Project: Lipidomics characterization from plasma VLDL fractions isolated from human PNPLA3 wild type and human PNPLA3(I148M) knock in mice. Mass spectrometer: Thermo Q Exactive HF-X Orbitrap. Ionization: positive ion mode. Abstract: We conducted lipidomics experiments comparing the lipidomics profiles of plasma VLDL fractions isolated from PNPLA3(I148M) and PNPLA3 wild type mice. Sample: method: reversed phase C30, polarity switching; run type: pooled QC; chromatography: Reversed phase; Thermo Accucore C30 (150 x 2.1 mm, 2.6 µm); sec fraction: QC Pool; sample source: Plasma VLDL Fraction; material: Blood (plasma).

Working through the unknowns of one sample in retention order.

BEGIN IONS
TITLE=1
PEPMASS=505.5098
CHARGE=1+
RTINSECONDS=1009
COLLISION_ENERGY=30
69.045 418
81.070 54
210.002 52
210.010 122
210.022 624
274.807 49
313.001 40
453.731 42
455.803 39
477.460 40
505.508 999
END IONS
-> Low-mass fragments fit 81.070 C6H9+, 69.045 C3H5N2+.

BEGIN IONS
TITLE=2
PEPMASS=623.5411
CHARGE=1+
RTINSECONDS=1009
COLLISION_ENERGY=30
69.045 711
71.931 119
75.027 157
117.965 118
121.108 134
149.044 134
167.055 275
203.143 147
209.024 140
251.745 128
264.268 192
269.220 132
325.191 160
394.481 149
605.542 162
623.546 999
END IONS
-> Low-mass fragments fit 149.044 C5H9O5+, 69.045 C3H5N2+.

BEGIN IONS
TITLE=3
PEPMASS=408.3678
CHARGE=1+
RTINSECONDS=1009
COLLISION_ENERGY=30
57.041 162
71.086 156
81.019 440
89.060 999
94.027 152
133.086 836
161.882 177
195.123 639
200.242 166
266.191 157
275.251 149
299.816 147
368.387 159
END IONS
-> Best ion formula, uncertain: C22H50NO5+. This spectrum alone may not be enough to confirm it. The spectrum may be mixed.
Candidates for C22H46O5 [M+NH4]+, with the chance of each: 0.19 2-[2-[2-(2-tetradecoxyethoxy)ethoxy]ethoxy]ethanol, CCCCCCCCCCCCCCOCCOCCOCCOCCO; 0.81 not listed

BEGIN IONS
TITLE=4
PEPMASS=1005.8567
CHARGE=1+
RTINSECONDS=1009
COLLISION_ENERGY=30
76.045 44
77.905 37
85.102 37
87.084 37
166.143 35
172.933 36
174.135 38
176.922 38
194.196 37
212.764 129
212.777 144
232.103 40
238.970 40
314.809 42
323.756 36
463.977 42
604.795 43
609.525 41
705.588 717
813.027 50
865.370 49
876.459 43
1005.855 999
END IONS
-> Low-mass fragments fit 174.135 C6H16N5O+, 85.102 C6H13+.

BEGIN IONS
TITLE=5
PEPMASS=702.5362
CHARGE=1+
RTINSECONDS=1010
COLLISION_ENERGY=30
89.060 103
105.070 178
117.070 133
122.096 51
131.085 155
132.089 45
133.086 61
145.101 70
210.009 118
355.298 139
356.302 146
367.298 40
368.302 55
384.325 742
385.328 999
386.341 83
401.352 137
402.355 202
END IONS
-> Best ion formula, uncertain: C35H76NO12+. This spectrum alone may not be enough to confirm it. The spectrum may be mixed.

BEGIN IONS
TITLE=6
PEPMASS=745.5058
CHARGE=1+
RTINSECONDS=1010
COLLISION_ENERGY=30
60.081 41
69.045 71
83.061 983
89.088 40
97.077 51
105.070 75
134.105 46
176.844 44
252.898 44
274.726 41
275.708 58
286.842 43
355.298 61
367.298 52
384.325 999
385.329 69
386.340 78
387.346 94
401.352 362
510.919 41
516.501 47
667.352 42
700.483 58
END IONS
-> Low-mass fragments fit 105.070 C8H9+, 97.077 C5H9N2+, 83.061 C4H7N2+, 69.045 C3H5N2+. The spectrum may be mixed.

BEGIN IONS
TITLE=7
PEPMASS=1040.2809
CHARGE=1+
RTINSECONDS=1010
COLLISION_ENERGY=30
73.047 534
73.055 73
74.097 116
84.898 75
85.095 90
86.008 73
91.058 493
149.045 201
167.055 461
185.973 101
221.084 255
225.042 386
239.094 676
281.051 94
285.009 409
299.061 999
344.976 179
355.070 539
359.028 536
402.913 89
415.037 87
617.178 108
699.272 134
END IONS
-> Likely siloxane background ion.

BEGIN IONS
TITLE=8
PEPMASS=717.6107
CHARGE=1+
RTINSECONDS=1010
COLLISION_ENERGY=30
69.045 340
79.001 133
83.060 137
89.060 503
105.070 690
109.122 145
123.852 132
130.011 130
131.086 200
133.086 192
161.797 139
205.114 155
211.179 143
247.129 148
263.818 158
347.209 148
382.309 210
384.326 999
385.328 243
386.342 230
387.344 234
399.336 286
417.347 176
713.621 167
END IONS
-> Low-mass fragments fit 133.086 C6H13O3+, 131.086 C10H11+, 105.070 C8H9+, 89.060 C4H9O2+, 69.045 C3H5N2+. Often a marker: 133.086 (polyethylene glycol unit), 89.060 (polyethylene glycol unit); isomers are possible.

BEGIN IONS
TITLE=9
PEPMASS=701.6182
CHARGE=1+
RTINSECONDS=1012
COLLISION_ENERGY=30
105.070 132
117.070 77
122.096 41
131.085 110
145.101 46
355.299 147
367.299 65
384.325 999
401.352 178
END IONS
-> Assigned ions: 145.101 C11H13+, 131.085 C10H11+, 117.070 C9H9+, 105.070 C8H9+. Best ion formula, uncertain: C44H81N2O4+. Class: Fatty Acyls.
Candidates for C44H80N2O4 [M+H]+, with the chance of each: 0.51 CCCCCCC(O)CCCCCCCCCCC(=O)NCc1cccc(CNC(=O)CCCCCCCCCCC(O)CCCCCC)c1; 0.49 not listed

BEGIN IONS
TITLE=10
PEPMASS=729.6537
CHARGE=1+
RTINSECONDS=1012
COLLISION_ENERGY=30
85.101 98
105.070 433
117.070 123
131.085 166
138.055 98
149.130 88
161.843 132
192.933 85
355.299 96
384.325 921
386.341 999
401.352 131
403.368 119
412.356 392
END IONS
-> Low-mass fragments fit 138.055 C7H8NO2+, 131.085 C10H11+, 117.070 C9H9+, 105.070 C8H9+, 85.101 C6H13+.

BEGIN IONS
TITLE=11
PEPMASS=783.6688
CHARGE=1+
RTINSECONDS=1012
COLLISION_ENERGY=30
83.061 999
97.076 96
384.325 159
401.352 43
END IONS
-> Low-mass fragments fit 97.076 C5H9N2+, 83.061 C4H7N2+.

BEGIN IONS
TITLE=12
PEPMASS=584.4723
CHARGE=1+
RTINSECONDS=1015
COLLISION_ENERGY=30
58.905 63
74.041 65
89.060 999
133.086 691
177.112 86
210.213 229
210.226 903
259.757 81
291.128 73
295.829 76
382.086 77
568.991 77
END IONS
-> Fragments: 177.112 C8H17O4+, 133.086 C6H13O3+, 89.060 C4H9O2+. [M+NH4]+ of C30H62O9; a weak lead is CCCCCCCCCCCCCCOCCOCCOCCOCCOCCOCCOCCOCCO or something close to it. Class: Organooxygen compounds.
Candidates for C30H62O9 [M+NH4]+, with the chance of each: 0.40 CCCCCCCCCCCCCCOCCOCCOCCOCCOCCOCCOCCOCCO; 0.05 CCCCCCCCCCCCOCCOCCOCCOCCOCCOCCOCCOCCOCC; 0.03 CCCCCCCCCCCCOCC(C)OCC(C)OCCOCCOCCOCCOCCOCCO; 0.52 not listed

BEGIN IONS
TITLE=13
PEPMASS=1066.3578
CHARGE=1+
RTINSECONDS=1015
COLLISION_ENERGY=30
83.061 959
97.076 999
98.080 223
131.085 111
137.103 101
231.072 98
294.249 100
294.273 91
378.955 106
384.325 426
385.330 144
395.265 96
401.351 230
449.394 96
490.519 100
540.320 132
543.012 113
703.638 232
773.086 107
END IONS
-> Low-mass fragments fit 131.085 C10H11+, 97.076 C5H9N2+, 83.061 C4H7N2+.

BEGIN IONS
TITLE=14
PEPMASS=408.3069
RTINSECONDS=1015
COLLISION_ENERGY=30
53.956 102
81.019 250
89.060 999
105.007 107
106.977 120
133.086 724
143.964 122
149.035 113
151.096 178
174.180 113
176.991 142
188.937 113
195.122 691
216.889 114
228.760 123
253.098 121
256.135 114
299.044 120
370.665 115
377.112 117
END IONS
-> Low-mass fragments fit 133.086 C6H13O3+, 89.060 C4H9O2+. Often a marker: 133.086 (polyethylene glycol unit), 89.060 (polyethylene glycol unit); isomers are possible.

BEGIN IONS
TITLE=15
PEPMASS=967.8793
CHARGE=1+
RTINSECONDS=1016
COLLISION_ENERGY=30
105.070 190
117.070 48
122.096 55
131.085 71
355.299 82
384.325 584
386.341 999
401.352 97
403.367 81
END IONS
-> Low-mass fragments fit 131.085 C10H11+, 122.096 C8H12N+, 105.070 C8H9+.

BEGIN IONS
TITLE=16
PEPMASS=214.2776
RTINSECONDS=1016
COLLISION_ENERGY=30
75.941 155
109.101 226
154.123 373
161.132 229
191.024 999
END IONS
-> Unassigned.

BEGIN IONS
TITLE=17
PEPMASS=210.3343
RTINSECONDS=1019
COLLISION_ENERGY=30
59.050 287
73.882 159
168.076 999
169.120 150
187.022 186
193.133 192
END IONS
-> Unassigned. The spectrum may be mixed.

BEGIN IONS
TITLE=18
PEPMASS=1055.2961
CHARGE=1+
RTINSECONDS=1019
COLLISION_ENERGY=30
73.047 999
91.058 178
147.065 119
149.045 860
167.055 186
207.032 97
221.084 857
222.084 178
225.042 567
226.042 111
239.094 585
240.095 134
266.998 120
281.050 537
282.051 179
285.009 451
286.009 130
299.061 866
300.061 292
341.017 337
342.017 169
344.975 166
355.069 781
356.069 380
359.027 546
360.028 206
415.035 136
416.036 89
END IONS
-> Low-mass fragments fit 149.045 C5H9O5+, 147.065 C6H11O4+.

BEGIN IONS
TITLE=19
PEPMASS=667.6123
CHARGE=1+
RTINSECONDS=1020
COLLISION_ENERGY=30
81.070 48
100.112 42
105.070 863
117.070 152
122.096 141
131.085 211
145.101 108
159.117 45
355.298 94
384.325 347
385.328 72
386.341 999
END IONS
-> Low-mass fragments fit 145.101 C11H13+, 131.085 C10H11+, 122.096 C8H12N+, 117.070 C9H9+, 105.070 C8H9+.
